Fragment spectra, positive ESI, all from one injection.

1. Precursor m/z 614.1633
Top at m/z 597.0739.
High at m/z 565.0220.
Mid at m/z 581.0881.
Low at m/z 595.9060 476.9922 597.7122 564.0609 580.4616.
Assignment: Likely siloxane background ion. This scan alone may not settle the call. RT 14.0 min.

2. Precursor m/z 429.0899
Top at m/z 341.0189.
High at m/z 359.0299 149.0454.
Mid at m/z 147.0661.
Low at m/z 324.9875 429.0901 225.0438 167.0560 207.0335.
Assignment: Likely siloxane background ion. RT 13.7 min.

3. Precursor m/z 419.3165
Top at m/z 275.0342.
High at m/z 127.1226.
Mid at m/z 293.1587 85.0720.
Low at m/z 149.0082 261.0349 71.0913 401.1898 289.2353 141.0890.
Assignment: Best ion formula, uncertain: C26H43O4+. This scan alone may not settle the call. Some main peaks are unassigned, so the spectrum may be mixed. RT 13.6 min.

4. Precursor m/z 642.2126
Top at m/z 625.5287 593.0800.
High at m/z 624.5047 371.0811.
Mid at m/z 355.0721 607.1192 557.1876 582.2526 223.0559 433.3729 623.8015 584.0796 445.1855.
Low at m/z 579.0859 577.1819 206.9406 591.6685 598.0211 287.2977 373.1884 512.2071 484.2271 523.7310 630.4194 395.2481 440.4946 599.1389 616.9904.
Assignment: Likely siloxane background ion. This scan alone may not settle the call. RT 13.3 min.

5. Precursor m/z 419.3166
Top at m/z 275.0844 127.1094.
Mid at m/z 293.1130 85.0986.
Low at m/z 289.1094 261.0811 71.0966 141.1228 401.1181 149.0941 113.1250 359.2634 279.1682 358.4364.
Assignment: Ion formula C26H43O4+; adduct and structure open. This scan alone may not settle the call. Some main peaks are unassigned, so the spectrum may be mixed. RT 13.2 min.

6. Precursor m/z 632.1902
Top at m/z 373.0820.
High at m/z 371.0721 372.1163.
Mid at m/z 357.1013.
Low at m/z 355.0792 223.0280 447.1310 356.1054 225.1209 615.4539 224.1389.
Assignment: Likely siloxane background ion. This scan alone may not settle the call. RT 13.2 min.

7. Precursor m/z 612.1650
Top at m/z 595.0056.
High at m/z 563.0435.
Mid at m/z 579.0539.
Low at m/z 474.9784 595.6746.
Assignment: Likely siloxane background ion. This scan alone may not settle the call. RT 14.0 min.

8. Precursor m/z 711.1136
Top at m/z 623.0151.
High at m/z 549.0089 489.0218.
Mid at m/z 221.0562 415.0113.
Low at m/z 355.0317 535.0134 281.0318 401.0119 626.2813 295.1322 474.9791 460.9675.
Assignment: Likely siloxane background ion. This scan alone may not settle the call. RT 13.6 min.

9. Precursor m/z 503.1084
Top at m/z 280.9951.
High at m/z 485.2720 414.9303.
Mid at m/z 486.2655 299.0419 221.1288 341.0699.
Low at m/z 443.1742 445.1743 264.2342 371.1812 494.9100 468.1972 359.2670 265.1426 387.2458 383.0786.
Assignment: Likely siloxane background ion. This scan alone may not settle the call. RT 13.9 min.

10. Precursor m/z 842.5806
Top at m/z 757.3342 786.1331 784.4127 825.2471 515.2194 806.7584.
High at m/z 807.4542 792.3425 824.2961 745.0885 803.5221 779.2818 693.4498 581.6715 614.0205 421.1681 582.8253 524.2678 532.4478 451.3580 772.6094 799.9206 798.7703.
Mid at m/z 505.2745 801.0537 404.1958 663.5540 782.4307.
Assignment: Best ion formula, uncertain: C50H76N5O6+. This ion alone may not settle the call. RT 14.2 min.

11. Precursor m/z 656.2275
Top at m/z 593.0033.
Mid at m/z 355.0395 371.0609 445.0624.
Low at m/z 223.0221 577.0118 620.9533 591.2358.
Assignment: Likely siloxane background ion. This scan alone may not settle the call. RT 14.1 min.

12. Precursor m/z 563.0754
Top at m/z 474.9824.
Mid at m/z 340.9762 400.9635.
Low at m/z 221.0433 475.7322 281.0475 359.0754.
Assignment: Likely inorganic or metal-containing ion. RT 14.0 min.

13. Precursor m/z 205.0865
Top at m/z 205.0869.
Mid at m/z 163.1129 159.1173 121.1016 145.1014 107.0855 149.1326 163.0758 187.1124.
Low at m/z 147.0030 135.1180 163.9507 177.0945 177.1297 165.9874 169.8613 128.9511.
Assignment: Best ion formula, uncertain: C12H13O3+. This scan alone may not settle the call. RT 13.5 min.

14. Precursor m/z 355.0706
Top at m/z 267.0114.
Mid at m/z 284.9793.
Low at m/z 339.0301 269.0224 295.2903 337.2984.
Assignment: Likely siloxane background ion. This scan alone may not settle the call. RT 13.7 min.

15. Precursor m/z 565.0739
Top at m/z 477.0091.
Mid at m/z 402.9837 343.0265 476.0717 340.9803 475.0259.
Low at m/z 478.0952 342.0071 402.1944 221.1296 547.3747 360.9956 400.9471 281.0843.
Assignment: Likely siloxane background ion. This scan alone may not settle the call. RT 14.0 min.

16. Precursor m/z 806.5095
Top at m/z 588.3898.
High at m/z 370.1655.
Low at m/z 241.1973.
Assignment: C48H69N3NaO6+; most likely C48H69N3O6 as [M+Na]+. No structure assigned. This scan alone may not settle the call. RT 14.2 min.
Fragment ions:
- 370.1655: C21H24NO5+
- 588.3898: C35H53N2NaO4+•
Ranked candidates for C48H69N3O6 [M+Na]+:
- Irganox 3114, CC(C)(C)c1cc(Cn2c(=O)n(Cc3cc(C(C)(C)C)c(O)c(C(C)(C)C)c3)c(=O)n(Cc3cc(C(C)(C)C)c(O)c(C(C)(C)C)c3)c2=O)cc(C(C)(C)C)c1O, p=0.30
- not listed, p=0.70

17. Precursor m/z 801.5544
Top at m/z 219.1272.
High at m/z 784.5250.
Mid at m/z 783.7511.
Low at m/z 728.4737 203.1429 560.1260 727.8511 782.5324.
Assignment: Best ion formula, uncertain: C48H73N4O6+. This scan alone may not settle the call. RT 14.2 min.

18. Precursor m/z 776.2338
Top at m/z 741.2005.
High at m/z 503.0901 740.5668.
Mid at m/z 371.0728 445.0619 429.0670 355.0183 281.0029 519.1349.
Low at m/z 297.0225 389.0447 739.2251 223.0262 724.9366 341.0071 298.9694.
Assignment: Likely siloxane background ion. This scan alone may not settle the call. RT 13.7 min.

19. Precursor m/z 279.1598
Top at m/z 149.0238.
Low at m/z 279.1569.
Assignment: C16H23O4+; most likely C16H22O4 as [M+H]+. No structure assigned. RT 13.5 min.
Fragment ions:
- 149.0238: C8H5O3+
- 279.1569: precursor
Ranked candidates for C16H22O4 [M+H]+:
- Dibutyl phthalate, CCCCOC(=O)c1ccccc1C(=O)OCCCC, p=0.27
- Octyl hydrogen phthalate, CCCCCCCCOC(=O)c1ccccc1C(=O)O, p=0.07
- Diisobutyl phthalate, CC(C)COC(=O)c1ccccc1C(=O)OCC(C)C, p=0.06
- not listed, p=0.60

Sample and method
Organism: Homo sapiens
Acquired on: LTQ Velos ETD
Material: cerebrospinal fluid
Clinical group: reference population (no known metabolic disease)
Method: lipidomics LC-MS/MS positive mode
Study: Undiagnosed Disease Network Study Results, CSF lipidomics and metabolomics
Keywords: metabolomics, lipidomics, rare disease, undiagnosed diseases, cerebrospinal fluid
